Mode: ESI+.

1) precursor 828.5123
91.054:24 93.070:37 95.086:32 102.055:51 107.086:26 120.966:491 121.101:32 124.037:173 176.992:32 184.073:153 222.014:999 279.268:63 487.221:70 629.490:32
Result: Ion formula probably C45H76NNaO9P+. Estimated probability 0.58. Observed at 45.5 min.
Assigned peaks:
- m/z 487.221 C25H37NaO6P+
- m/z 279.268 C19H35O+
- m/z 222.014 C4H10NNaO6P+
- m/z 124.037 C4H7NNaO2+
- m/z 102.055 C4H8NO2+

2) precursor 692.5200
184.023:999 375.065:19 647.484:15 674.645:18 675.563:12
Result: Ion formula probably C37H75NO8P+. Estimated probability 0.90. Observed at 48.2 min.
Assigned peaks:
- m/z 184.023 C7H6NO5+

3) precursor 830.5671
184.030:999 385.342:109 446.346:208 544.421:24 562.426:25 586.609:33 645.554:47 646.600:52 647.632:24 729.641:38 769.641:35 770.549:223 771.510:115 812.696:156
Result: Ion formula probably C48H81NO8P+. Observed at 48.8 min.

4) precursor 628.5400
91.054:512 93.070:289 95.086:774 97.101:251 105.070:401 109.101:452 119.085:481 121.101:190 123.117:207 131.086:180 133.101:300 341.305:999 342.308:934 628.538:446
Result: By mass alone: 133.101 C10H13+, 131.086 C10H11+, 123.117 C9H15+, 121.101 C9H13+, 119.085 C9H11+, 109.101 C8H13+, 105.070 C8H9+, 97.101 C7H13+, 95.086 C7H11+, 93.070 C7H9+, 91.054 C7H7+. Observed at 49.2 min.

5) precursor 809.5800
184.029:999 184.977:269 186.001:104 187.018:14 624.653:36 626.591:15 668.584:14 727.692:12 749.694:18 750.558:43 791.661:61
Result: Ion formula probably C45H82N2O8P+. Observed at 51.6 min.
Assigned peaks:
- m/z 184.029 C8H9O3P+•

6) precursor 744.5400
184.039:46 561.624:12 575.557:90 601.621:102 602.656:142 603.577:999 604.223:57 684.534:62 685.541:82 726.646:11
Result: Ion formula probably C41H77NO8P+. The selected precursor is its M+2 isotope peak. Observed at 53.1 min.

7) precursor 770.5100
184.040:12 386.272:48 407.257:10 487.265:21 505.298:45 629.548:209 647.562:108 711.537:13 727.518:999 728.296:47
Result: Ion formula probably C45H73NO7P+. Much of the strong signal is not assigned to this ion. Observed at 53.3 min.

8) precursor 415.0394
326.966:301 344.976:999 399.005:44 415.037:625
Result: Likely inorganic or metal-containing ion. Estimated probability 0.80. Observed at 53.8 min.

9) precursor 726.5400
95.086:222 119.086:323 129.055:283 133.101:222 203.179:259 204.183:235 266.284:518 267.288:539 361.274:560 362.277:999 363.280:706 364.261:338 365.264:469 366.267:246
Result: By mass alone: 133.101 C10H13+, 129.055 C6H9O3+, 119.086 C9H11+, 95.086 C7H11+. Observed at 54.0 min.

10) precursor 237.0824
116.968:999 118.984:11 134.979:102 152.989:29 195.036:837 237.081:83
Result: Reads as calcium adduct ion (CaC8H21O3S+). Estimated probability 0.93. Observed at 59.8 min.

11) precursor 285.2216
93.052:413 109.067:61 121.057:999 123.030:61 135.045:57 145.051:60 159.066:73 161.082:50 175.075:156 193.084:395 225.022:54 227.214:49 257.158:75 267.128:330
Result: The ion is C20H29O+. A better scan would help confirm this. Much of the strong signal is not assigned to this ion. Observed at 60.0 min.

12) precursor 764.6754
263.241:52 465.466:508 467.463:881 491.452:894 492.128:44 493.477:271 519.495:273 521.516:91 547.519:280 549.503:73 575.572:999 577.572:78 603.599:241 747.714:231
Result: Ion formula probably C47H90NO6+. A better scan would help confirm this. Observed at 67.1 min.

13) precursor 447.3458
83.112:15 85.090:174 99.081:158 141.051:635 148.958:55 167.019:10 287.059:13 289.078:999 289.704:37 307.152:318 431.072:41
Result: Ion formula probably C28H47O4+. Much of the strong signal is not assigned to this ion. Observed at 68.0 min.

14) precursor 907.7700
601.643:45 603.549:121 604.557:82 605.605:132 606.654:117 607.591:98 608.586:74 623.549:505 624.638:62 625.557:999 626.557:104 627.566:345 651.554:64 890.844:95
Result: C57H104NaO6+; most likely C57H104O6 as [M+Na]+. No structure assigned. A better scan would help confirm this. Estimated probability 0.91. Observed at 71.2 min.
Assigned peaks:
- m/z 627.566 C40H76NaO3+
- m/z 625.557 C42H73O3+
- m/z 603.549 C41H72NaO+

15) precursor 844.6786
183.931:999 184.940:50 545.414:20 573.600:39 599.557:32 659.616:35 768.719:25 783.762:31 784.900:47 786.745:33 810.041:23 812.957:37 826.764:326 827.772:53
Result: Ion formula probably C48H95NO8P+. A better scan would help confirm this. Much of the strong signal is not assigned to this ion. Observed at 78.0 min.

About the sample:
Species: Mus musculus
Acquired on: LTQ Orbitrap Velos
Material: lung
Method: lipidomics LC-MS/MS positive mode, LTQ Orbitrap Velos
Time: 1 days
Data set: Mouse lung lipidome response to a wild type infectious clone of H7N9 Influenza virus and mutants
